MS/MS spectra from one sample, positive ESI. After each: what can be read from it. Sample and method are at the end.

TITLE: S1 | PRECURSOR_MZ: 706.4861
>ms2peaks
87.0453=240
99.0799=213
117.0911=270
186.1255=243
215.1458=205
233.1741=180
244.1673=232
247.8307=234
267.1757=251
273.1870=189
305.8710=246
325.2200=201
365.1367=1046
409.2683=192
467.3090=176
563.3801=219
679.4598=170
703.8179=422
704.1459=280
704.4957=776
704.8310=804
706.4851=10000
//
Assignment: Small ions: 117.0911 C6H13O2+. Formula: undetermined. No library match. Elutes at 632 s.

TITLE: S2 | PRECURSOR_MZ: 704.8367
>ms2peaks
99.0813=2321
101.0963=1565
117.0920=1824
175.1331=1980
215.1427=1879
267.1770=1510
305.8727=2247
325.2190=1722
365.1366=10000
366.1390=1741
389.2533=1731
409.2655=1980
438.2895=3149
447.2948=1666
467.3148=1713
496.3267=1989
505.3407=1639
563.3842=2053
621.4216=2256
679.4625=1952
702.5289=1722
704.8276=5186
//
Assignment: Small ions: 101.0963 C6H13O+. Formula: undetermined. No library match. Elutes at 632 s.

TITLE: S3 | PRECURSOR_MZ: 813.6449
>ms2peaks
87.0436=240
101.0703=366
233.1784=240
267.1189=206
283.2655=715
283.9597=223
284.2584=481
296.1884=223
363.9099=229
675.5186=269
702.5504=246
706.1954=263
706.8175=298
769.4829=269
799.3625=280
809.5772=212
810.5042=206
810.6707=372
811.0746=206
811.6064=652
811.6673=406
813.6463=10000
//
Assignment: Small ions: 101.0703 C4H9N2O+, 87.0436 C4H7O2+. Formula: undetermined. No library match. Elutes at 633 s.

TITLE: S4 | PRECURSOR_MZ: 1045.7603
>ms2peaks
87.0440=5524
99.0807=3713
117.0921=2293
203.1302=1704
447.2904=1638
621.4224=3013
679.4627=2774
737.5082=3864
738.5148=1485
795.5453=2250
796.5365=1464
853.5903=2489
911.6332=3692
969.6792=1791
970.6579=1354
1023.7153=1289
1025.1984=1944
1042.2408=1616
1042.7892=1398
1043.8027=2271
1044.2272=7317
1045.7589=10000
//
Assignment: Small ions: 99.0807 C6H11O+, 87.0440 C4H7O2+. Formula: undetermined. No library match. Elutes at 633 s.

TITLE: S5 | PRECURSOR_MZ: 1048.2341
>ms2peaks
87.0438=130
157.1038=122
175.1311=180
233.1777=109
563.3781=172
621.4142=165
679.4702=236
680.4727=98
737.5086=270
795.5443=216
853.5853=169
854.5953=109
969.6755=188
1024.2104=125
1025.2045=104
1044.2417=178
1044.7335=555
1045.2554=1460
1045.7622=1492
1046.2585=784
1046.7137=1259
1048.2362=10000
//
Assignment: Small ions: 87.0438 C4H7O2+. Formula: undetermined. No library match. Elutes at 635 s.

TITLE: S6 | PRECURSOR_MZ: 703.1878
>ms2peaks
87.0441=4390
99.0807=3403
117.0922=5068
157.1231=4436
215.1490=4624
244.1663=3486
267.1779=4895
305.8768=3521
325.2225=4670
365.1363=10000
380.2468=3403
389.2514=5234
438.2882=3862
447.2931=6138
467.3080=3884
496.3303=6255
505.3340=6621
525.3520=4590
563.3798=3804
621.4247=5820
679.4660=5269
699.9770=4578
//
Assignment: Small ions: 99.0807 C6H11O+, 87.0441 C4H7O2+. Formula: undetermined. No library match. Elutes at 635 s.

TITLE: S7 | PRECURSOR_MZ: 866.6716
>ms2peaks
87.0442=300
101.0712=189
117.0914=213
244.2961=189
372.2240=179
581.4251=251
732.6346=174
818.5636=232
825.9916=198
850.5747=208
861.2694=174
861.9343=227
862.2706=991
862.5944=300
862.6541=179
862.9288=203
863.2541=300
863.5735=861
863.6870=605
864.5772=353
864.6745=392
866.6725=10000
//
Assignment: Small ions: 117.0914 C6H13O2+, 101.0712 C4H9N2O+, 87.0442 C4H7O2+. Formula: undetermined. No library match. Elutes at 636 s.

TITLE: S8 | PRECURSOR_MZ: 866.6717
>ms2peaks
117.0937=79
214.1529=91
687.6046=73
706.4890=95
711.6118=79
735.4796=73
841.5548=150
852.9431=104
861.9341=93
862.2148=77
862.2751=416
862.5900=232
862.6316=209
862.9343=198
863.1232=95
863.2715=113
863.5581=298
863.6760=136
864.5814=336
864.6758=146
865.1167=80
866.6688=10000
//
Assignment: Tentative composition C48H93NNaO10+. This ion alone may not settle the call. Elutes at 638 s.

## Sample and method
Species: Homo sapiens
Acquired on: maXis
Preparation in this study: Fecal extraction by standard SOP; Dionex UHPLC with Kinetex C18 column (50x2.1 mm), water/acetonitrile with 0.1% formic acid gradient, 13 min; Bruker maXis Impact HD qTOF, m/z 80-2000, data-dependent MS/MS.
Material: feces
Data set: Danone fermentation study
Tags: fecal, fermentation, fermented foods
